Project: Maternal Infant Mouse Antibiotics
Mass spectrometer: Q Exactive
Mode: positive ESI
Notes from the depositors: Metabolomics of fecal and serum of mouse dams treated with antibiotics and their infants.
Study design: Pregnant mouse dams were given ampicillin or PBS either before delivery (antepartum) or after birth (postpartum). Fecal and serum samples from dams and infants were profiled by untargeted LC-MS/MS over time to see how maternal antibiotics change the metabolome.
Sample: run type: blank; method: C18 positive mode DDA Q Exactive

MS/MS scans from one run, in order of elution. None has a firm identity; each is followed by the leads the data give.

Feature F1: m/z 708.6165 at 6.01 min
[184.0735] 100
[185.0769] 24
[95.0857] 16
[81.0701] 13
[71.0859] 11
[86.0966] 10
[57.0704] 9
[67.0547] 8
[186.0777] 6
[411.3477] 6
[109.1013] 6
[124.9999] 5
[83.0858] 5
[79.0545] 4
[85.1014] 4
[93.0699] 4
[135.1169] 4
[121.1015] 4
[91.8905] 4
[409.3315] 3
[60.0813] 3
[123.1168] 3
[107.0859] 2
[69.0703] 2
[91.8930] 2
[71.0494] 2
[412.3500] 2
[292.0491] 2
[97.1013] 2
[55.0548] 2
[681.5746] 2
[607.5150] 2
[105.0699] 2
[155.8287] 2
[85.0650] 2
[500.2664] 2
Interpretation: By mass alone: 109.1013 C8H13+, 95.0857 C7H11+, 86.0966 C5H12N+, 81.0701 C6H9+, 71.0859 C5H11+, 67.0547 C5H7+, 57.0704 C4H9+. Formula: undetermined. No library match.

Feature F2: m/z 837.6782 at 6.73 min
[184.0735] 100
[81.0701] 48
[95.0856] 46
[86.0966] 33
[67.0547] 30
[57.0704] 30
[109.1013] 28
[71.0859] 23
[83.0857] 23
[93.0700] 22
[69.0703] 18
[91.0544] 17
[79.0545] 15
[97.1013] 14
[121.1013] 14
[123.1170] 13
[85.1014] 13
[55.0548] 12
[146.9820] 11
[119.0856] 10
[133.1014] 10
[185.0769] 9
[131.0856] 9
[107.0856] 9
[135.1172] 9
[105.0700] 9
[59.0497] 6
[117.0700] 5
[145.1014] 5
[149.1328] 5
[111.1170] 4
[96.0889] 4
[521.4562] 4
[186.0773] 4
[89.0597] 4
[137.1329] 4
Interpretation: By mass alone: 145.1014 C11H13+, 135.1172 C10H15+, 133.1014 C10H13+, 131.0856 C10H11+, 123.1170 C9H15+, 121.1013 C9H13+, 119.0856 C9H11+, 117.0700 C9H9+, 109.1013 C8H13+, 107.0856 C8H11+, 105.0700 C8H9+, 97.1013 C7H13+, 95.0856 C7H11+, 93.0700 C7H9+, 91.0544 C7H7+, 86.0966 C5H12N+, 85.1014 C6H13+, 83.0857 C6H11+, 81.0701 C6H9+, 79.0545 C6H7+, 71.0859 C5H11+, 69.0703 C5H9+, 67.0547 C5H7+, 59.0497 C3H7O+, 57.0704 C4H9+, 55.0548 C4H7+. Formula: undetermined. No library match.

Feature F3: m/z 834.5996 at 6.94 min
[184.0736] 100 C5H15NO4P+
[86.0966] 14 C5H12N+
[95.0857] 13 C7H11+
[81.0702] 10 C6H9+
[67.0547] 8 C5H7+
[57.0704] 7 C4H9+
[109.1013] 6 C8H13+
[83.0858] 5 C6H11+
[125.0000] 5 C2H6O4P+
[69.0703] 5 C5H9+
[71.0860] 5 C5H11+
[121.1014] 4 C9H13+
[185.0769] 4
[93.0701] 4 C7H9+
[107.0857] 4
[85.1014] 3
[135.1172] 3
[97.1013] 3
[60.0813] 3
[79.0545] 3
[146.9822] 3
[123.1170] 2
[55.0548] 2
[91.0544] 2
[119.0859] 2
[105.0700] 2
[149.1328] 2
[59.0497] 2
[133.1014] 2
[137.1328] 2
[131.0857] 1
[521.4566] 1
[145.1013] 1
[161.1327] 1
[147.1171] 1
[175.1485] 1
Interpretation: C48H85NO8P+; most likely C48H84NO8P as [M+H]+. No structure assigned. (p = 0.85)

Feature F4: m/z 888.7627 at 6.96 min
[81.0701] 100 C6H9+
[95.0856] 92 C7H11+
[67.0546] 74 C5H7+
[109.1013] 66 C8H13+
[69.0703] 52 C5H9+
[121.1013] 40 C9H13+
[57.0704] 40 C4H9+
[93.0700] 35 C7H9+
[135.1171] 33 C10H15+
[83.0858] 32 C6H11+
[97.1013] 32 C7H13+
[71.0858] 29 C5H11+
[79.0545] 25 C6H7+
[107.0856] 23 C8H11+
[55.0548] 21 C4H7+
[91.8926] 21
[161.1326] 19 C12H17+
[133.1014] 18 C10H13+
[105.0701] 17 C8H9+
[123.1169] 16 C9H15+
[85.1013] 16 C6H13+
[184.0734] 15 C9H12O4+•
[91.8896] 13
[149.1325] 13 C11H17+
[145.1014] 13 C11H13+
[119.0856] 12 C9H11+
[163.1485] 11 C12H19+
[137.1328] 10 C10H17+
[277.2162] 9 C18H29O2+
[82.0734] 9
[241.1959] 9 C18H25+
[179.1432] 9 C12H19O+
[91.0543] 9 C7H7+
[279.2329] 9 C18H31O2+
[59.0496] 9 C3H7O+
[131.0858] 8 C10H11+
Interpretation: C55H102NO7+; most likely C55H98O7 as [M+NH4]+. No structure assigned. Class: Glycerolipids. (p = 0.84)

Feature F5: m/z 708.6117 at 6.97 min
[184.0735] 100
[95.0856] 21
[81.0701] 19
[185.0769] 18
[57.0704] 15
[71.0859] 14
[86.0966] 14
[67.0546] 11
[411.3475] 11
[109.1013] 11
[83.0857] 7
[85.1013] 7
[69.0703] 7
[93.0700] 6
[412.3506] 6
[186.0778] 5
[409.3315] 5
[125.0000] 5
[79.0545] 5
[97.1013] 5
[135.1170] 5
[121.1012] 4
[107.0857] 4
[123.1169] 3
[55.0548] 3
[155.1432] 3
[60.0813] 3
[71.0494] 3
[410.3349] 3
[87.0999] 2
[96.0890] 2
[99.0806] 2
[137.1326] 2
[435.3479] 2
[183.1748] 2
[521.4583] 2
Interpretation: By mass alone: 109.1013 C8H13+, 97.1013 C7H13+, 95.0856 C7H11+, 93.0700 C7H9+, 86.0966 C5H12N+, 85.1013 C6H13+, 83.0857 C6H11+, 81.0701 C6H9+, 79.0545 C6H7+, 71.0859 C5H11+, 69.0703 C5H9+, 67.0546 C5H7+, 57.0704 C4H9+. Formula: undetermined. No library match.

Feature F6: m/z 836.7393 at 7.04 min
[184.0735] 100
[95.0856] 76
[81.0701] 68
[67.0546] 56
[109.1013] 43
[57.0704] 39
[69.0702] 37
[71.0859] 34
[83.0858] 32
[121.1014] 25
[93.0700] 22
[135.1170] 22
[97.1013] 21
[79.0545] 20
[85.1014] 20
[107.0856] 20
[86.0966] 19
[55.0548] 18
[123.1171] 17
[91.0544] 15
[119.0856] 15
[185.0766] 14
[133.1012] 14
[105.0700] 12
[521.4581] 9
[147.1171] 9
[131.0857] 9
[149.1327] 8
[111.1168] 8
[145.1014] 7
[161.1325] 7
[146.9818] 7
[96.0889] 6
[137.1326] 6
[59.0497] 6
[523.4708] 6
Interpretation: By mass alone: 161.1325 C12H17+, 149.1327 C11H17+, 147.1171 C11H15+, 145.1014 C11H13+, 137.1326 C10H17+, 135.1170 C10H15+, 133.1012 C10H13+, 131.0857 C10H11+, 123.1171 C9H15+, 121.1014 C9H13+, 119.0856 C9H11+, 111.1168 C8H15+, 109.1013 C8H13+, 107.0856 C8H11+, 105.0700 C8H9+, 97.1013 C7H13+, 95.0856 C7H11+, 93.0700 C7H9+, 91.0544 C7H7+, 86.0966 C5H12N+, 85.1014 C6H13+, 83.0858 C6H11+, 81.0701 C6H9+, 79.0545 C6H7+, 71.0859 C5H11+, 69.0702 C5H9+, 67.0546 C5H7+, 59.0497 C3H7O+, 57.0704 C4H9+, 55.0548 C4H7+. Formula: undetermined. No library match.

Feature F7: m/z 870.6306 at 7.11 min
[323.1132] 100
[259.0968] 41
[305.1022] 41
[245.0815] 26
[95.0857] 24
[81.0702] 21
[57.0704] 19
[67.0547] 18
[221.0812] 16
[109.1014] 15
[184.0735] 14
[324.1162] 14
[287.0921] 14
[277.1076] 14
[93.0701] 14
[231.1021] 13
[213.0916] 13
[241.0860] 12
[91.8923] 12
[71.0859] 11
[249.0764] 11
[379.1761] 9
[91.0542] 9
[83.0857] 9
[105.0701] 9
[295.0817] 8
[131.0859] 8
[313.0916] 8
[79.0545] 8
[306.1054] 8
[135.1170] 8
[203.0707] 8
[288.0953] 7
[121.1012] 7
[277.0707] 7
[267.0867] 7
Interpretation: By mass alone: 135.1170 C10H15+, 131.0859 C10H11+, 121.1012 C9H13+, 109.1014 C8H13+, 105.0701 C8H9+, 95.0857 C7H11+, 93.0701 C7H9+, 91.0542 C7H7+, 83.0857 C6H11+, 81.0702 C6H9+, 79.0545 C6H7+, 71.0859 C5H11+, 67.0547 C5H7+, 57.0704 C4H9+. Formula: undetermined. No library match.

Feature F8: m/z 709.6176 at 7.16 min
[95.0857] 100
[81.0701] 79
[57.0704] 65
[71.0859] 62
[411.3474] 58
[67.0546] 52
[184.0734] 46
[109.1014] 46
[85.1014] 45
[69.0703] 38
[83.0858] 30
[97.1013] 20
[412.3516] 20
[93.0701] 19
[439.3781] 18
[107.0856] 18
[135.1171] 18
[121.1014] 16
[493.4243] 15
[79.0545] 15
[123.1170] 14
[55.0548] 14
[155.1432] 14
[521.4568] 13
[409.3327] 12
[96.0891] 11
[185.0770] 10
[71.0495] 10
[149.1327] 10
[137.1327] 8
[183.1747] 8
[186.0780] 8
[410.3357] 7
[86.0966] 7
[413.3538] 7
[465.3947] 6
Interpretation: By mass alone: 155.1432 C10H19O+, 149.1327 C11H17+, 137.1327 C10H17+, 135.1171 C10H15+, 123.1170 C9H15+, 121.1014 C9H13+, 109.1014 C8H13+, 107.0856 C8H11+, 97.1013 C7H13+, 95.0857 C7H11+, 93.0701 C7H9+, 86.0966 C5H12N+, 85.1014 C6H13+, 83.0858 C6H11+, 81.0701 C6H9+, 79.0545 C6H7+, 71.0859 C5H11+, 71.0495 C4H7O+, 69.0703 C5H9+, 67.0546 C5H7+, 57.0704 C4H9+, 55.0548 C4H7+. Formula: undetermined. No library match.
